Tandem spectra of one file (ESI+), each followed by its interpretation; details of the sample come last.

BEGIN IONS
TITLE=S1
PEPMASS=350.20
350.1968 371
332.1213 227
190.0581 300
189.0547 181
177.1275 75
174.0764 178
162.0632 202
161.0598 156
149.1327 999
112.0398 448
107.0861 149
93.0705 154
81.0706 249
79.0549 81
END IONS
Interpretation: Low-mass fragments fit 174.0764 C7H12NO4+, 149.1327 C11H17+, 112.0398 C5H6NO2+, 107.0861 C8H11+, 93.0705 C7H9+. No confident formula. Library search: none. It comes off at 3.9 min.

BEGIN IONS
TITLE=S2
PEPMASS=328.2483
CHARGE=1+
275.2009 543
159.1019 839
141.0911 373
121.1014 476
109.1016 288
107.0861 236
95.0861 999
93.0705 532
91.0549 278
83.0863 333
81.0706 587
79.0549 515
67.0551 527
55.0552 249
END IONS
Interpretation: Low-mass fragments fit 159.1019 C8H15O3+, 141.0911 C8H13O2+, 121.1014 C9H13+, 109.1016 C8H13+, 107.0861 C8H11+, 95.0861 C7H11+, 93.0705 C7H9+, 91.0549 C7H7+. Possible markers: 91.0549 (benzyl or tropylium). No confident formula. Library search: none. It comes off at 3.9 min.

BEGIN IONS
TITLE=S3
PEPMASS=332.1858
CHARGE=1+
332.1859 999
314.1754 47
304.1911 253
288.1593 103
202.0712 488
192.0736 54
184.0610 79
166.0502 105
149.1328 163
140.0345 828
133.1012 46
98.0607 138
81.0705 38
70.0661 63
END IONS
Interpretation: Low-mass fragments fit 149.1328 C11H17+, 140.0345 C6H6NO3+, 133.1012 C10H13+, 98.0607 C5H8NO+. No confident formula. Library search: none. It comes off at 4.0 min.

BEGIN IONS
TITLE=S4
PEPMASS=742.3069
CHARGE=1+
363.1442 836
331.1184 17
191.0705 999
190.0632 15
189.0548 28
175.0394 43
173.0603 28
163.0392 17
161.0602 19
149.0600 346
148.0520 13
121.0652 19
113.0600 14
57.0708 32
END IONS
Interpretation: No confident formula. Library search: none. It comes off at 4.0 min.

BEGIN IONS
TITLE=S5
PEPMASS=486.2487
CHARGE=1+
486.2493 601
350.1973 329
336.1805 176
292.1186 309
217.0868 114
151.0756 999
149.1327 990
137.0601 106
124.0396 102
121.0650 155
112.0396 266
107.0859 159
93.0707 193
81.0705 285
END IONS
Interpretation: Low-mass fragments fit 151.0756 C9H11O2+, 149.1327 C11H17+, 137.0601 C8H9O2+, 124.0396 C6H6NO2+, 121.0650 C8H9O+, 112.0396 C5H6NO2+, 107.0859 C8H11+, 81.0705 C6H9+. No confident formula. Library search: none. It comes off at 4.1 min.

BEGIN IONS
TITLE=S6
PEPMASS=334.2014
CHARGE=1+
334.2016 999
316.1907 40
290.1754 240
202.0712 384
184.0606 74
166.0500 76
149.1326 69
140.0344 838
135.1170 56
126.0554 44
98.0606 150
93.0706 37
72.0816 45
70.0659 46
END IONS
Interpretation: Low-mass fragments fit 149.1326 C11H17+, 140.0344 C6H6NO3+, 135.1170 C10H15+, 126.0554 C6H8NO2+, 98.0606 C5H8NO+. No confident formula. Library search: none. It comes off at 4.2 min.

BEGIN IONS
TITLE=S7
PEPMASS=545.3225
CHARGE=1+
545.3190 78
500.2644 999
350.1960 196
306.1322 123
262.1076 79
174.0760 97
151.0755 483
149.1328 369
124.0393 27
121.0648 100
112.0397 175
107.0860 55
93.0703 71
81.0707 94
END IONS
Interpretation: Low-mass fragments fit 149.1328 C11H17+, 121.0648 C8H9O+, 112.0397 C5H6NO2+, 107.0860 C8H11+, 93.0703 C7H9+. No confident formula. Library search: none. It comes off at 4.3 min.

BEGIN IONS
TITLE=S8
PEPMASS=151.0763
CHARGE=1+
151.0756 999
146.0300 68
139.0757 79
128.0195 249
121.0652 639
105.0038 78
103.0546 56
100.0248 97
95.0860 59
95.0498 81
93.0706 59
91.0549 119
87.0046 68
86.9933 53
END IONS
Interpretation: Low-mass fragments fit 121.0652 C8H9O+, 103.0546 C8H7+, 95.0860 C7H11+, 95.0498 C6H7O+. No confident formula. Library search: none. It comes off at 4.3 min.

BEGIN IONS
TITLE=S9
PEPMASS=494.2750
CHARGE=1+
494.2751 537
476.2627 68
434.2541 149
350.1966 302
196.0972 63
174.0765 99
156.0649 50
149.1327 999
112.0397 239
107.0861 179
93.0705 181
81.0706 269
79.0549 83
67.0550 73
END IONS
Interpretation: Low-mass fragments fit 174.0765 C7H12NO4+, 149.1327 C11H17+, 112.0397 C5H6NO2+, 107.0861 C8H11+, 93.0705 C7H9+. No confident formula. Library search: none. It comes off at 4.4 min.

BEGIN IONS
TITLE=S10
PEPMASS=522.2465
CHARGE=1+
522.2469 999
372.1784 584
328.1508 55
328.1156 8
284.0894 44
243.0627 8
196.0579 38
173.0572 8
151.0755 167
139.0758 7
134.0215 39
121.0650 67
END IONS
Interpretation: Low-mass fragments fit 121.0650 C8H9O+. No confident formula. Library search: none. It comes off at 4.4 min.

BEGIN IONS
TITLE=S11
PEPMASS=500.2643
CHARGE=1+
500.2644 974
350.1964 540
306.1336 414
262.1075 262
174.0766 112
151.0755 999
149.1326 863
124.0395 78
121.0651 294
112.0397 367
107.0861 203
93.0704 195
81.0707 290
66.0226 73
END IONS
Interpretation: Low-mass fragments fit 174.0766 C7H12NO4+, 149.1326 C11H17+, 124.0395 C6H6NO2+, 121.0651 C8H9O+, 112.0397 C5H6NO2+, 107.0861 C8H11+, 93.0704 C7H9+. No confident formula. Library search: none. It comes off at 4.4 min.

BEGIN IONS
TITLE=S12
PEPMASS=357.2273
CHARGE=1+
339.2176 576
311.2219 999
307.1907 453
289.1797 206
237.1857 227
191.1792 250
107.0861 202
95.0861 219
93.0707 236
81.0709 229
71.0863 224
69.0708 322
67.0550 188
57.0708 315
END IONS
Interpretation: Low-mass fragments fit 107.0861 C8H11+, 95.0861 C7H11+. No confident formula. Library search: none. It comes off at 4.7 min.

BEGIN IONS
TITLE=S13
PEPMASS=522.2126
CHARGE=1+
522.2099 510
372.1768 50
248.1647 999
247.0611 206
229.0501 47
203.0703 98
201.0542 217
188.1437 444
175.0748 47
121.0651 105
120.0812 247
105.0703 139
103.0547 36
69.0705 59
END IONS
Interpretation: Low-mass fragments fit 121.0651 C8H9O+, 120.0812 C8H10N+, 105.0703 C8H9+, 69.0705 C5H9+. Possible markers: 120.0812 (phenylalanine immonium). No confident formula. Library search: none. It comes off at 4.7 min.

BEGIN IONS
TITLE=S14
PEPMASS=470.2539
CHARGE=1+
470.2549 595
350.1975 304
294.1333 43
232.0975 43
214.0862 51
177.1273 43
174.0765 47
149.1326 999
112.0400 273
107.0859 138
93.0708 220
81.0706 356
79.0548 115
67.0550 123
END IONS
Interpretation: Low-mass fragments fit 149.1326 C11H17+, 112.0400 C5H6NO2+, 107.0859 C8H11+, 79.0548 C6H7+. No confident formula. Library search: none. It comes off at 4.8 min.

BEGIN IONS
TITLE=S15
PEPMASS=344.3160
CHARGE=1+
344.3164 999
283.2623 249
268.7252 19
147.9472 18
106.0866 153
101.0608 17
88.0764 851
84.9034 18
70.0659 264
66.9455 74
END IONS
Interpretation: Low-mass fragments fit 106.0866 C4H12NO2+, 88.0764 C4H10NO+. No confident formula. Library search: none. It comes off at 4.8 min.

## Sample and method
Source: Nigrospora oryzae
Acquired on: Q Exactive Plus
Preparation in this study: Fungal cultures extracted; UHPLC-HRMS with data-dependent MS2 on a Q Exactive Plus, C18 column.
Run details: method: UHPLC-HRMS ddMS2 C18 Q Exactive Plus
Dataset: environmental fungi dataset 01
Accession: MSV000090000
